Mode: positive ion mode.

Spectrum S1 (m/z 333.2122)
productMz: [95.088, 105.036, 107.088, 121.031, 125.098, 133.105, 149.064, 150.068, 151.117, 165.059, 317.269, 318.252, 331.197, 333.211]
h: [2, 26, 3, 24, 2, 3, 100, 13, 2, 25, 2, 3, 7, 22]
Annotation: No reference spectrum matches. Formula candidates: C17H33O4S+ 0.31. RT 306 s.

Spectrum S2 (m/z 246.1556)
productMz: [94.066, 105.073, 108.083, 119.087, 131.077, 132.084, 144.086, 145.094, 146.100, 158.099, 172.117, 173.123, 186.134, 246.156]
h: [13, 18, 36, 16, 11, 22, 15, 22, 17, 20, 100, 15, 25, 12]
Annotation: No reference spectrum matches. No confident formula. Neutral losses: C2H4O2 to 186.134. RT 309 s.

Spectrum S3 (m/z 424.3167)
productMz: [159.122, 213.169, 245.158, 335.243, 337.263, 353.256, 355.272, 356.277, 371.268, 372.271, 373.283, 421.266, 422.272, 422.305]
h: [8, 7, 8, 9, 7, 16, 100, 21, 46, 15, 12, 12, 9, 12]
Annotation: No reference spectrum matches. Formula candidates: C23H42N3O4+ 0.10. RT 310 s.

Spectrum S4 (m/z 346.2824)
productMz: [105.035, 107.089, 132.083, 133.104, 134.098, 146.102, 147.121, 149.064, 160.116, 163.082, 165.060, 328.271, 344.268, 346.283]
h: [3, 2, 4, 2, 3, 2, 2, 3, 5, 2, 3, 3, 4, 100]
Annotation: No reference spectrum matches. No confident formula. Neutral losses: H2O to 328.271. RT 316 s.

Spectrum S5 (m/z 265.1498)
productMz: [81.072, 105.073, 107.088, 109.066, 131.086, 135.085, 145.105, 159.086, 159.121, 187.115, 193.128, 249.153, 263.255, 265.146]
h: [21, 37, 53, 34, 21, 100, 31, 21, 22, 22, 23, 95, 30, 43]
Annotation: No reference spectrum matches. No confident formula. Small ions: 81.072 C6H9+. RT 318 s.

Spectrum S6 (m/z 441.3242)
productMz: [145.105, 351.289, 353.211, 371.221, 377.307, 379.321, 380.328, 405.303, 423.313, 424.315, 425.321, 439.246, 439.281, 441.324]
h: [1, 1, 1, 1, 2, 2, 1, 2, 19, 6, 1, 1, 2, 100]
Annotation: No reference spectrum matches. Formula candidates: C25H45O6+ 0.87. Top candidate: [M+H]+ of C25H44O6. If C25H45O6+: peaks explained: 423.313 C25H43O5+, 405.303 C25H41O4+, 379.321 C24H43O3+, 377.307 C24H41O3+. Neutral losses: H2O to 423.313. RT 329 s.

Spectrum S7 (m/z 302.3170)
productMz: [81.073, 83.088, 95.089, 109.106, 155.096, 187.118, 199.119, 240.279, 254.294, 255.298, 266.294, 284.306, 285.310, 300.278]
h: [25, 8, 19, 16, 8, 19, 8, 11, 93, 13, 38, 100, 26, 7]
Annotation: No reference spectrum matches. No confident formula. Neutral losses: H2O to 284.306, 2 H2O to 266.294. Small ions: 83.088 C6H11+. RT 381 s.

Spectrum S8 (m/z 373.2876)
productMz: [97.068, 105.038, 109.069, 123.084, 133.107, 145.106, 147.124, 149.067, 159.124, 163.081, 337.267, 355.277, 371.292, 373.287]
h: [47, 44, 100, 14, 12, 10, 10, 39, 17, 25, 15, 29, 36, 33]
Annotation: Tentative composition C23H37N2O2+. Some main peaks are unassigned, so the spectrum may be mixed. RT 396 s.

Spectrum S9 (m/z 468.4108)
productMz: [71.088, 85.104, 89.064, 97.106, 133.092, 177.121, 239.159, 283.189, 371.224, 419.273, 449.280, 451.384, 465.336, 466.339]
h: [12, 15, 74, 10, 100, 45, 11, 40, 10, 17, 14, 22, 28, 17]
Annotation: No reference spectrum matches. No confident formula. Neutral losses: NH3 to 451.384. RT 423 s.

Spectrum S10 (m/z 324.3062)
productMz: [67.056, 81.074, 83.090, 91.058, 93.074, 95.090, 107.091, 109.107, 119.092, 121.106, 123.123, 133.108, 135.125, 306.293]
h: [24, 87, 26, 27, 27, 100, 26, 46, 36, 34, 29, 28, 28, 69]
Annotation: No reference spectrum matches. No confident formula. Neutral losses: H2O to 306.293. Small ions: 67.056 C5H7+. RT 429 s.

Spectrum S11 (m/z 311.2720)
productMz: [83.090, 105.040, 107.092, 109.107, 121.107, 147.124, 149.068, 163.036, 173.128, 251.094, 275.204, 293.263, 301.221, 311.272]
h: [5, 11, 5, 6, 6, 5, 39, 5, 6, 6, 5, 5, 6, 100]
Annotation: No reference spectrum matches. No confident formula. Neutral losses: H2O to 293.263. RT 440 s.

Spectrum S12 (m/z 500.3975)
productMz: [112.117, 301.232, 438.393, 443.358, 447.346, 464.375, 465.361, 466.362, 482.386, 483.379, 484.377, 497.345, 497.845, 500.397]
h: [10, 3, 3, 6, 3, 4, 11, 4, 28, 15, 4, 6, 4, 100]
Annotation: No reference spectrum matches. No confident formula. Neutral losses: H2O to 482.386, H2O + NH3 to 465.361, 2 H2O to 464.375. RT 450 s.

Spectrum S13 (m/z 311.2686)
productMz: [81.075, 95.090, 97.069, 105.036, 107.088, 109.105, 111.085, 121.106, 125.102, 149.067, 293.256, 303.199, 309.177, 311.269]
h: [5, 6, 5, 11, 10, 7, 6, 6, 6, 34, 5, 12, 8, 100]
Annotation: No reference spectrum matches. No confident formula. Neutral losses: H2O to 293.256. Small ions: 107.088 C8H11+. RT 462 s.

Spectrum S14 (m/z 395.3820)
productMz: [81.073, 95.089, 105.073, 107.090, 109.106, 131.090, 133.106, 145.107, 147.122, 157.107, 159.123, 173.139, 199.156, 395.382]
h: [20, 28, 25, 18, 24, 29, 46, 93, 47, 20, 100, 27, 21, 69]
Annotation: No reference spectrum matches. No confident formula. RT 473 s.

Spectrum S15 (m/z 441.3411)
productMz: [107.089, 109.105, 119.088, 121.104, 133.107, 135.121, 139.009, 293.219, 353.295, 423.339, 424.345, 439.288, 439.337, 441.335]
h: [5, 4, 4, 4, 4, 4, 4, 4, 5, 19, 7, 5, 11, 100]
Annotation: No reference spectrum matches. No confident formula. RT 495 s.

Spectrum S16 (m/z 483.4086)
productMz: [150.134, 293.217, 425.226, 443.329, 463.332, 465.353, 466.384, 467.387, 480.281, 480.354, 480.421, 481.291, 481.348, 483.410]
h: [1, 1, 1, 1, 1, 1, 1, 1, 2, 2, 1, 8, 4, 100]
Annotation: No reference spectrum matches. No confident formula. Neutral losses: NH3 to 466.384. RT 497 s.

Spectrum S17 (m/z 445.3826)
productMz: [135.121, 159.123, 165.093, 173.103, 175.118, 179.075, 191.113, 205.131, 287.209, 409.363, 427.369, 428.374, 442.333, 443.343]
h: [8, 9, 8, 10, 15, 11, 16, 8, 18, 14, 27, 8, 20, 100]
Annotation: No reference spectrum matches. No confident formula. Neutral losses: H2O to 427.369, 2 H2O to 409.363. RT 497 s.

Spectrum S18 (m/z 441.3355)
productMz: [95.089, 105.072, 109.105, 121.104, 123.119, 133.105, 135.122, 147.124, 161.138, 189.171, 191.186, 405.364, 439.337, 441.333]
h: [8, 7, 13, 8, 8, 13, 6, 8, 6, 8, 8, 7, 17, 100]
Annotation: Tentative composition C29H45O3+. RT 497 s.

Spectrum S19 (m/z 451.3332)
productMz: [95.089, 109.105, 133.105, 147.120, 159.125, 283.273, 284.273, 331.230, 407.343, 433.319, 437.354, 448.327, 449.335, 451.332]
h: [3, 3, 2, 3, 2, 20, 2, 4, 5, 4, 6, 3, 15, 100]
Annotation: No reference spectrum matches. No confident formula. Neutral losses: H2O to 433.319, CO2 to 407.343. RT 504 s.

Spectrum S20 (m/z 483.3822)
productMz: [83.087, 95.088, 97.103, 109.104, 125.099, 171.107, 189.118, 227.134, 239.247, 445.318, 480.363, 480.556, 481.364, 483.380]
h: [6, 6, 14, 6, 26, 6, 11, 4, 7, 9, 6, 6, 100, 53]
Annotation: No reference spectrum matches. No confident formula. Small ions: 95.088 C7H11+, 83.087 C6H11+. RT 517 s.

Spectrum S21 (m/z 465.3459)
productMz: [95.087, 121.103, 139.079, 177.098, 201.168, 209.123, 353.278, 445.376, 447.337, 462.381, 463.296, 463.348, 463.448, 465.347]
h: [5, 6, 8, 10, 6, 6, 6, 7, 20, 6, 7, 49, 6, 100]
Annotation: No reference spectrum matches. No confident formula. Neutral losses: H2O to 447.337. Small ions: 121.103 C9H13+, 95.087 C7H11+. RT 520 s.

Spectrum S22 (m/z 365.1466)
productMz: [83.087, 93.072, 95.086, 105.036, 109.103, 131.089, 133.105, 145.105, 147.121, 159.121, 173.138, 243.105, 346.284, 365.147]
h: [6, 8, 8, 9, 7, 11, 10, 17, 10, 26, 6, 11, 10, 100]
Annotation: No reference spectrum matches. No confident formula. Small ions: 109.103 C8H13+, 83.087 C6H11+. RT 523 s.

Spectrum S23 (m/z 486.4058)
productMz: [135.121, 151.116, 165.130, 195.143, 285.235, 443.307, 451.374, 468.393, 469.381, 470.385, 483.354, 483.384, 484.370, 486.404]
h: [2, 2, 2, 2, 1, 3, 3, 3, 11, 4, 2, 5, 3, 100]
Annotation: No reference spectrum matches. Formula candidates: C30H52N3O2+ 0.73. If C30H52N3O2+: fragments: 469.381 C30H49N2O2+, 468.393 C30H50N3O+, 451.374 C30H47N2O+, 285.235 C19H29N2+. Neutral losses: NH3 to 469.381, H2O to 468.393. RT 526 s.

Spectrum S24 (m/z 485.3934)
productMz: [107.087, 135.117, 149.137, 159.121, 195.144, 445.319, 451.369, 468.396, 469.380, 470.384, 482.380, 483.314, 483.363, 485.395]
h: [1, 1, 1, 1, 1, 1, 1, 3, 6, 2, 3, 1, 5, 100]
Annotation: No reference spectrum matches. No confident formula. Small ions: 107.087 C8H11+. RT 528 s.

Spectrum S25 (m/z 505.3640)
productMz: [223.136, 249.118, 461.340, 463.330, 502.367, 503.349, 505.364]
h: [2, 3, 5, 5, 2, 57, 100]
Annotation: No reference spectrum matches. Formula candidates: C29H49N2O5+ 0.17. RT 531 s.

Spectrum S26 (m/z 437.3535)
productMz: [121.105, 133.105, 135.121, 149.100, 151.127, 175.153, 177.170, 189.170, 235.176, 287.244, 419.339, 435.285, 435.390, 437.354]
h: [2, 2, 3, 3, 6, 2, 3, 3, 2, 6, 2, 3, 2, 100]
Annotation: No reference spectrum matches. No confident formula. RT 533 s.

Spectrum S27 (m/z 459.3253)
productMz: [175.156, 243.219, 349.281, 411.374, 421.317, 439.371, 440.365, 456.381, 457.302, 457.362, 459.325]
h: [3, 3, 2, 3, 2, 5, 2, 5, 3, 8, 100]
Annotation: Tentative composition C30H44NaO2+. Another ion of the same compound would help confirm this. RT 540 s.

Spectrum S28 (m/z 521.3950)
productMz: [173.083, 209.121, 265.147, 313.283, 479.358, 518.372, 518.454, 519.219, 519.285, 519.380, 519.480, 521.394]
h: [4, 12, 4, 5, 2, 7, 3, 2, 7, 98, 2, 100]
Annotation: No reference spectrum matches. Formula candidates: C30H53N2O5+ 0.10. RT 548 s.

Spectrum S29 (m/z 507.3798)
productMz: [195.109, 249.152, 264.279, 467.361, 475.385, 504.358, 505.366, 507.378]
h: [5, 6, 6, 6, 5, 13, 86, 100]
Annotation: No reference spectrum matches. Formula candidates: C29H51N2O5+ 0.15. RT 548 s.

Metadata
Organism: Homo sapiens
MS platform: impact
Sample metadata: material: feces; clinical group: type 1 diabetes; extract: methanol-water (1:1); method: C18 reverse phase, positive ESI, Bruker Maxis Impact
Title: SEED Grants - - Fecal
MassIVE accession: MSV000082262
